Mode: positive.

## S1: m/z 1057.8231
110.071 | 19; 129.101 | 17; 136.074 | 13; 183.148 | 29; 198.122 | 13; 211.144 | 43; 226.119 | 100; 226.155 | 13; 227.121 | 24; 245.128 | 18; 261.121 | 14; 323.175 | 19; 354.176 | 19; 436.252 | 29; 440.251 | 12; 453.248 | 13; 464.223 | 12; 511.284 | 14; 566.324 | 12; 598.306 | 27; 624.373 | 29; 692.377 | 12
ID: Low-mass fragments fit 110.071 C5H8N3+. Observed at 301 s.

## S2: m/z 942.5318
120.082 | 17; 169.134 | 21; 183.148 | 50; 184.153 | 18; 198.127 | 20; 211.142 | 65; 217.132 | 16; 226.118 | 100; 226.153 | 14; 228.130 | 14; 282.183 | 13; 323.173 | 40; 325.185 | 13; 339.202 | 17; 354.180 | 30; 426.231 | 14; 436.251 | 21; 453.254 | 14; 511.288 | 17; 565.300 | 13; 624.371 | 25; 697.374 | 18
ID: Low-mass fragments fit 169.134 C9H17N2O+, 120.082 C8H10N+. Observed at 304 s.

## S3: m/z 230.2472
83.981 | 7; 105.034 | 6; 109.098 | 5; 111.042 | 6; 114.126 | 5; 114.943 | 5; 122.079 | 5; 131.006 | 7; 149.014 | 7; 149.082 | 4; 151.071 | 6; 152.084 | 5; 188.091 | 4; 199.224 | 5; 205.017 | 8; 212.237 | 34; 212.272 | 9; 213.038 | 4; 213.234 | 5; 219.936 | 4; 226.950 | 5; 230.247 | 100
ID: Ion formula probably C14H32NO+. Observed at 342 s.

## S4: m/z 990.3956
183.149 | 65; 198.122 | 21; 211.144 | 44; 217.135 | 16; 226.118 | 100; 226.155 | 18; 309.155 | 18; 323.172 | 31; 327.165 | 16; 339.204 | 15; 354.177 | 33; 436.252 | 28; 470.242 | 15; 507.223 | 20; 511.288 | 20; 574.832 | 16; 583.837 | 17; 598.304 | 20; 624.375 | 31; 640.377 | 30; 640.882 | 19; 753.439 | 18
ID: Not annotated. Observed at 306 s.

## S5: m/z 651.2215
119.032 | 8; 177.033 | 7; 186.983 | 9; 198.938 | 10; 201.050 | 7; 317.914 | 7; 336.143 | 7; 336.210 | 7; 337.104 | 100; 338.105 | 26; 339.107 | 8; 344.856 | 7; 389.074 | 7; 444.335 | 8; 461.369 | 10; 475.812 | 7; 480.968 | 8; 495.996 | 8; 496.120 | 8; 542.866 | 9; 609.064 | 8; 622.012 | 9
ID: [2M+Na]+ of C18H18O5; a weak lead is Diethylene glycol dibenzoate, O=C(OCCOCCOC(=O)c1ccccc1)c1ccccc1 or something close to it. This ion alone may not settle the call. Observed at 335 s.
Peak assignments: 337.104: C18H18NaO5+

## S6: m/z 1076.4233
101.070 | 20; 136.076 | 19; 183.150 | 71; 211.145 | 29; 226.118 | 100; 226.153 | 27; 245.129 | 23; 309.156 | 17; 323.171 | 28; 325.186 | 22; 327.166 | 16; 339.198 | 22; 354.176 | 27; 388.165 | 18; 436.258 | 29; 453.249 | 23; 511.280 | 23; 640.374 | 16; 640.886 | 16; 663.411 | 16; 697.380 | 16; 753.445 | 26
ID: Low-mass fragments fit 136.076 C8H10NO+, 101.070 C4H9N2O+. Observed at 303 s.

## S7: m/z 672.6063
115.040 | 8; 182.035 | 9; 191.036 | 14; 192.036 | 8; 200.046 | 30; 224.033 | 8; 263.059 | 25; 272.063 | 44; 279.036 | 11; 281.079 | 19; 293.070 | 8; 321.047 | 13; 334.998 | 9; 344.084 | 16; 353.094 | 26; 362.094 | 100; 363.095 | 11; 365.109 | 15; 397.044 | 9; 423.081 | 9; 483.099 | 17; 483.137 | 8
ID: Formula candidates: C40H83NO4P+ 0.10. Observed at 47 s.

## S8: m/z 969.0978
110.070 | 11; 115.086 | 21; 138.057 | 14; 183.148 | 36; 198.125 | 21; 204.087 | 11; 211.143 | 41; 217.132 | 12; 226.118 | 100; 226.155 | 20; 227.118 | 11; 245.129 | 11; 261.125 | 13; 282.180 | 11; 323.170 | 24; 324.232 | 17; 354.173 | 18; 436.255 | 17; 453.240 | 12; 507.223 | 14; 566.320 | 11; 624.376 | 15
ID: Low-mass fragments fit 115.086 C5H11N2O+. Observed at 300 s.

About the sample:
Sample origin: Homo sapiens
Instrument: maXis
Study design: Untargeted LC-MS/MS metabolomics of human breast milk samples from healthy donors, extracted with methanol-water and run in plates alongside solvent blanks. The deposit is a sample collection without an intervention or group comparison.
Material: breast milk
Extract: methanol-water (4:1)
Clinical group: healthy
Method: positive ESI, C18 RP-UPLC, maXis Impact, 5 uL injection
